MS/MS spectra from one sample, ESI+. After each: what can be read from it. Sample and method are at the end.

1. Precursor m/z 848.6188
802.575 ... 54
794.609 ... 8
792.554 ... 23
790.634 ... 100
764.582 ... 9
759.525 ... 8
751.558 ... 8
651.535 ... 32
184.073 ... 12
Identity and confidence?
Tentative composition C49H87NO8P+. (p = 0.65). It comes off at 457 s.
Peaks:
  m/z 184.073 C5H15NO4P+
  m/z 751.558 C44H80O7P+
  m/z 792.554 C45H79NO8P+
  m/z 794.609 C46H85NO7P+
  m/z 802.575 C47H81NO7P+

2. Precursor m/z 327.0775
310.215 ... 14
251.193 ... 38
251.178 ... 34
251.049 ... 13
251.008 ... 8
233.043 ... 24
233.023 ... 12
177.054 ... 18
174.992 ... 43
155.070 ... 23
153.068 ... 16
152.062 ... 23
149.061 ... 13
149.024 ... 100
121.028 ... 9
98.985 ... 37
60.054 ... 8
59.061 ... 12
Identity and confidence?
Small ions: 59.061 C2H7N2+. It comes off at 459 s.

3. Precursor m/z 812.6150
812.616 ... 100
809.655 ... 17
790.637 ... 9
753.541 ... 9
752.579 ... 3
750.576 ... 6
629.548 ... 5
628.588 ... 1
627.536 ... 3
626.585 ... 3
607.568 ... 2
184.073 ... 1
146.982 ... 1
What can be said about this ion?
Ion formula C44H88NNaO8P+; adduct and structure open. It comes off at 459 s.

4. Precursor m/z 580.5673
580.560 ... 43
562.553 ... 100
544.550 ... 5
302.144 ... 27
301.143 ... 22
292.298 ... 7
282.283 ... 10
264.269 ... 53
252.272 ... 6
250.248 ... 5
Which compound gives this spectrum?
C37H74NO3+; most likely C37H73NO3 as [M+H]+. No structure assigned. Class: Sphingolipids. This scan alone may not settle the call. (p = 0.91). It comes off at 461 s.
Peaks:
  m/z 264.269 C18H34N+
  m/z 292.298 C20H38N+
  m/z 562.553 C37H72NO2+
  m/z 580.560 C37H74NO3+ (precursor)

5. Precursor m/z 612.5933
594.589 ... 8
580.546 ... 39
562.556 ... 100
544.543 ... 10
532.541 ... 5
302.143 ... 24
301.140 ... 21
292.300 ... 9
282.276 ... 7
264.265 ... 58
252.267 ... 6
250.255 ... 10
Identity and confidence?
C38H78NO4+; most likely C38H77NO4 as [M+H]+. No structure assigned. Class: Sphingolipids. (p = 0.78). It comes off at 461 s.
Peaks:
  m/z 250.255 C17H32N+
  m/z 252.267 C17H34N+
  m/z 292.300 C20H38N+
  m/z 532.541 C36H70NO+
  m/z 544.543 C37H70NO+
  m/z 562.556 C37H72NO2+

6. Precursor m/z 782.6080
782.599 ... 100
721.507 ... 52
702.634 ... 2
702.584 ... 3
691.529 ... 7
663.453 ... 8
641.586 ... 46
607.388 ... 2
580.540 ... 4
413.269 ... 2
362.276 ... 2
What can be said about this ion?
Tentative composition C45H85NO7P+. It comes off at 463 s.

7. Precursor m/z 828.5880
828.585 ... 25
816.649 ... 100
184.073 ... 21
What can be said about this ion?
Ion formula C47H84NNaO7P+; adduct and structure open. Another ion of the same compound would help confirm this. Much of the strong signal is not assigned to this ion. It comes off at 463 s.

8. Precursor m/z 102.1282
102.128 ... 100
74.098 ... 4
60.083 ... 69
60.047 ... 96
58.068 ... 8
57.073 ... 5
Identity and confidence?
Tentative composition C6H16N+. Much of the strong signal is not assigned to this ion. It comes off at 463 s.

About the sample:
Source: Mus musculus
Material: retinal tissue
Method: QTOF positive mode
Time: 1 year old
Sex: male
Genotype: ABCA1/ABCG1 double knockout, RPE specific (Tyrosinase Cre)
Project: Metabolomics Workbench ST000681 - GNPS - Retinal tissue knockout to study efflux of cholesterol (AGCA1/G1 double KO - TY and LysM cre)
